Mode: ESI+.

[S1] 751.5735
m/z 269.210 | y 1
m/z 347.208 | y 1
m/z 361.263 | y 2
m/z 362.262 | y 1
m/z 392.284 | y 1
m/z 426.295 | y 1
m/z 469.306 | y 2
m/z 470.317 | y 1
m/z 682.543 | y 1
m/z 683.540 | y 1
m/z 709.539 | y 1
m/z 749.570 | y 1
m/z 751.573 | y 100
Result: Tentative formulas, best first: C41H81N2NaO6P+ (score 0.08, explains 86%). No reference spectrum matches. Retention 10.7 min.

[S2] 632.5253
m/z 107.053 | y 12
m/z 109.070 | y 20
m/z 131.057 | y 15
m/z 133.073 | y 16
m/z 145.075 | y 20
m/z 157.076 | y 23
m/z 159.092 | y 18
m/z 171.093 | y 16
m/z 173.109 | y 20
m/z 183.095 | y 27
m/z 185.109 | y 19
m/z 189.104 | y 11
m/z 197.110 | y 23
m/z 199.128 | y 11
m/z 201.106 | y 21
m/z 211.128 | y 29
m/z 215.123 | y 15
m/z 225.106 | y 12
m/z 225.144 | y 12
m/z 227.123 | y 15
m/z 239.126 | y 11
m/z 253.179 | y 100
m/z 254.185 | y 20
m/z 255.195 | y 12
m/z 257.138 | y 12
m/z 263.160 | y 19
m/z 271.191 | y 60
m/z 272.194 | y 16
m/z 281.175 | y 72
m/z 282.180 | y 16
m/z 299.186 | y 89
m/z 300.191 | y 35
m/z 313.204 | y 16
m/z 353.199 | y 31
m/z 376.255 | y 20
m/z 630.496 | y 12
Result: By mass alone: 159.092 C10H11N2+, 157.076 C10H9N2+. Commonly read as 159.092 (tryptophan immonium), though other structures fit. No confident formula. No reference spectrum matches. Retention 10.6 min.

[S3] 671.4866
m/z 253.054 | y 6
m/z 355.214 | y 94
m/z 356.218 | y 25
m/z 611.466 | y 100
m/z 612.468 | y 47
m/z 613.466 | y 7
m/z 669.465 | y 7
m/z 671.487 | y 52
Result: [M+Na]+ of C39H68O7; a weak lead is Uvaricin, CCCCCCCCCCC(OC(C)=O)C1CCC(C2CCC(C(O)CCCCCCCCCCCCC3=CC(C)OC3=O)O2)O1 or something close to it. Retention 10.0 min.

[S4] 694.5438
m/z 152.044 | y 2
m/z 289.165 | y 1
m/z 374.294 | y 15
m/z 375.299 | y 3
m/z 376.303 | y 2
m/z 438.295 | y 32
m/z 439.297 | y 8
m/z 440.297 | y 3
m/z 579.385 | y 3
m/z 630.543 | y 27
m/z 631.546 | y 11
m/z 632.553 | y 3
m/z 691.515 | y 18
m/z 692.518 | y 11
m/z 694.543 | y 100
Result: Likely inorganic or metal-containing ion. A better scan would help confirm this. Confidence 0.78. Retention 10.7 min.

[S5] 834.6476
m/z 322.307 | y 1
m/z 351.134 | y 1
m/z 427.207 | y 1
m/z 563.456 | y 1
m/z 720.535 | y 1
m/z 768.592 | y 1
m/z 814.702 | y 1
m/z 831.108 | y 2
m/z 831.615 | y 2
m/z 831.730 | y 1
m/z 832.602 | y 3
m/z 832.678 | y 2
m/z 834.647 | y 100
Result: Best ion formula, uncertain: C47H89NNaO9+. Another ion of the same compound would help confirm this. Retention 11.2 min.

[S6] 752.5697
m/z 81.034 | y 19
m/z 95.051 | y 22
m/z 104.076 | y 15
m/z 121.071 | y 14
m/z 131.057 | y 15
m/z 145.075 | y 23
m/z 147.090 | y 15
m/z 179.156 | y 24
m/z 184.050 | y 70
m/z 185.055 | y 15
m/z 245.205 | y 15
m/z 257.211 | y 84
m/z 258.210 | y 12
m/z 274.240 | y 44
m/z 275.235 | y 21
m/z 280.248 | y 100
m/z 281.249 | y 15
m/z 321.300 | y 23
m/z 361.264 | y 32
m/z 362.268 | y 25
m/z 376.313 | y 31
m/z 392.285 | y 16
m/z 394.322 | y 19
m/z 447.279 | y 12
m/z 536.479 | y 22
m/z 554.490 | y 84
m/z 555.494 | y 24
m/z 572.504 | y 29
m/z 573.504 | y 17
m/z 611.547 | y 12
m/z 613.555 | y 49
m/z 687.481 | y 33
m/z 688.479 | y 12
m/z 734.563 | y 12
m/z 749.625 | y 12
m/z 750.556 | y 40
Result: Best ion formula, uncertain: C43H78NO9+. Retention 9.4 min.

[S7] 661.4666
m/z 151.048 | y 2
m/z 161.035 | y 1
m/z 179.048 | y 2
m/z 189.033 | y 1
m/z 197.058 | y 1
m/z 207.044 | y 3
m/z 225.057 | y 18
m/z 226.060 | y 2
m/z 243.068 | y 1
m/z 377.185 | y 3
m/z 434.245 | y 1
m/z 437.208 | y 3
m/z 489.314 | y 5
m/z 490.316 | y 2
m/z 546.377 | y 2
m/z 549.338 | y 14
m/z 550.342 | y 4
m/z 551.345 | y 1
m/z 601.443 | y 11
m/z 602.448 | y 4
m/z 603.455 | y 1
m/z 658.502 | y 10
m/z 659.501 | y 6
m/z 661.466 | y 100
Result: Best ion formula, uncertain: C37H66NaO8+. Retention 10.2 min.

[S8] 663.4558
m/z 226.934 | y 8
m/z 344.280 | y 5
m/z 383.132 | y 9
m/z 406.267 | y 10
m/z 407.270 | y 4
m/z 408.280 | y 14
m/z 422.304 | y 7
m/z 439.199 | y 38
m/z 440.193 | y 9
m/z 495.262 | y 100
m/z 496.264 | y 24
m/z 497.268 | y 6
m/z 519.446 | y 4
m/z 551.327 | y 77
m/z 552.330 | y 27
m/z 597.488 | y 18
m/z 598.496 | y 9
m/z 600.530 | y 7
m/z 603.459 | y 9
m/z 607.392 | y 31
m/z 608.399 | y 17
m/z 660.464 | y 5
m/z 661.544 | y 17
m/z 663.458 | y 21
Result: Composition C42H64O4P+; not identified further. A better scan would help confirm this. Retention 11.1 min.

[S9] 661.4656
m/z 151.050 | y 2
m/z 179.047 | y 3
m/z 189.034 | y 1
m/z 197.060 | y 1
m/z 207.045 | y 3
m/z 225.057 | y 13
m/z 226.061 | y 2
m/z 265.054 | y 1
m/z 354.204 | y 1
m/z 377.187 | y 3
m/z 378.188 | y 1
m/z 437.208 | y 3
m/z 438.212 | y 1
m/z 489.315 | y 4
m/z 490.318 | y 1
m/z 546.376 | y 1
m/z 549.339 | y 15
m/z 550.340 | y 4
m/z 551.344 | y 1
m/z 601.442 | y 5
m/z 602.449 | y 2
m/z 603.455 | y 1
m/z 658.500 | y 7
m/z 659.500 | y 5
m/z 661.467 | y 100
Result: Best ion formula, uncertain: C37H66NaO8+. Retention 10.2 min.

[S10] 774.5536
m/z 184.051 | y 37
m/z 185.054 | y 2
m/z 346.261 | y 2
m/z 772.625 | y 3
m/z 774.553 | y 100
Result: Best ion formula, uncertain: C43H77NNaO9+. A better scan would help confirm this. Retention 9.3 min.

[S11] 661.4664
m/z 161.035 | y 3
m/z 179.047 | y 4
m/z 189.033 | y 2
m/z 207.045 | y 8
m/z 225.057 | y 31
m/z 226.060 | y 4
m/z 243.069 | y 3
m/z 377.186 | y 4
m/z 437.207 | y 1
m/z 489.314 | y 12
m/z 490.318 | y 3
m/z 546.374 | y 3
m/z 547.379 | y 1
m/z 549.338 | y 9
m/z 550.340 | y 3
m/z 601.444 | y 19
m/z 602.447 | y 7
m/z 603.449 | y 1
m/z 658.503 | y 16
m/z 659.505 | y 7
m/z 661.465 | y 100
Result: Best ion formula, uncertain: C37H66NaO8+. Retention 10.2 min.

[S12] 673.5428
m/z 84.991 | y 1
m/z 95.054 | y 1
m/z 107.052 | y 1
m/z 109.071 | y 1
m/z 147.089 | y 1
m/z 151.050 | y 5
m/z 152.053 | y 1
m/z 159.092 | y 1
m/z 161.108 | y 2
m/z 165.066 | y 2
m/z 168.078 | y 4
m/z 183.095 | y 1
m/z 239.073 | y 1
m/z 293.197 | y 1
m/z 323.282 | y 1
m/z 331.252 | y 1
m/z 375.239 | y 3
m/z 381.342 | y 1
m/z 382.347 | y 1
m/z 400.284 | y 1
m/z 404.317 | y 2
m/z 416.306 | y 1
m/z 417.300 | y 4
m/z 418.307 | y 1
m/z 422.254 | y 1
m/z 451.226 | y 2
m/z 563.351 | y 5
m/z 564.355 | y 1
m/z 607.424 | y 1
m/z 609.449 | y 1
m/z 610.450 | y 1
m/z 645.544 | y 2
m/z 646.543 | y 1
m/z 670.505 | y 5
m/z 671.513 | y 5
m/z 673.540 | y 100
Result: Best ion formula, uncertain: C42H73O6+. A better scan would help confirm this. Retention 10.5 min.

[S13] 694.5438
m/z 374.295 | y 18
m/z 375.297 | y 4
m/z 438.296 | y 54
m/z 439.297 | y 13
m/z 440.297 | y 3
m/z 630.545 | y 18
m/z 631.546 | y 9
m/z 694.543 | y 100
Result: Likely inorganic or metal-containing ion. A better scan would help confirm this. Confidence 0.77. Retention 10.8 min.

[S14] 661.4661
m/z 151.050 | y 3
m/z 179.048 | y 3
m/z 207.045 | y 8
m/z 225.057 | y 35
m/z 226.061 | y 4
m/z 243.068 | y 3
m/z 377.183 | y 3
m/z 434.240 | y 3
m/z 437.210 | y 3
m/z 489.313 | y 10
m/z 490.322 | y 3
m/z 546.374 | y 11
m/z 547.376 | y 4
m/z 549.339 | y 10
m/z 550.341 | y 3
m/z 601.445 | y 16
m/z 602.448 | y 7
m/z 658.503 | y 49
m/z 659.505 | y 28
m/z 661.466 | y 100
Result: Best ion formula, uncertain: C37H66NaO8+. Retention 10.2 min.

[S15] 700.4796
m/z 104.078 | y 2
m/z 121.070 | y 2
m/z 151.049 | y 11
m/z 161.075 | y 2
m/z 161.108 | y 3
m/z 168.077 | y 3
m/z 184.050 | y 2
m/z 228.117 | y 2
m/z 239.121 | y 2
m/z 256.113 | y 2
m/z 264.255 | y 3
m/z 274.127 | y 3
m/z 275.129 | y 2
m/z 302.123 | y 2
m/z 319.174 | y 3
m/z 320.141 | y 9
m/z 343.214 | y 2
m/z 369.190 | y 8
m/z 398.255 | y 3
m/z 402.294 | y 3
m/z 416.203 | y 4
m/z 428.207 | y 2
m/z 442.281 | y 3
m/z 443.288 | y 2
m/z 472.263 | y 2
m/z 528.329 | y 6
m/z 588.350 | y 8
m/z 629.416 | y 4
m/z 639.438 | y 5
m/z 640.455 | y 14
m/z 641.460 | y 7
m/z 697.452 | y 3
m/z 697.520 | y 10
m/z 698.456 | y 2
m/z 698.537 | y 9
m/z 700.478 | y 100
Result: Best ion formula, uncertain: C41H66NO8+. A better scan would help confirm this. Retention 9.5 min.

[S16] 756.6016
m/z 184.051 | y 5
m/z 247.225 | y 4
m/z 259.226 | y 15 | ion C15H31O3+
m/z 260.230 | y 4
m/z 276.254 | y 100 | ion C15H34NO3+
m/z 277.258 | y 23
m/z 294.267 | y 11
m/z 300.276 | y 16
m/z 301.278 | y 4
m/z 338.293 | y 5
m/z 396.340 | y 15 | ion C28H44O+•
m/z 558.523 | y 32 | ion C37H68NO2+
m/z 559.527 | y 12
m/z 560.537 | y 8
m/z 576.534 | y 17 | ion C37H70NO3+
m/z 577.536 | y 7
m/z 738.590 | y 11 | ion C43H80NO8+ (H2O lost)
m/z 739.592 | y 5
Result: Best ion formula, uncertain: C43H82NO9+. A better scan would help confirm this. Confidence 0.72. Retention 9.9 min.

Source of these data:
Organism or sample type: Sarcophyton glaucum
Mass spectrometer: maXis
Method: C18 reverse phase, ESI positive, maXis
Material: soft coral crude extract
Strain: S. glaucum clade F
Extract: dichloromethane-methanol (1:1)
Latitude and longitude as deposited: 6.98 N, 134.22 E
Setting: Peleliu
Study: Sarcophyton coral samples from Palau
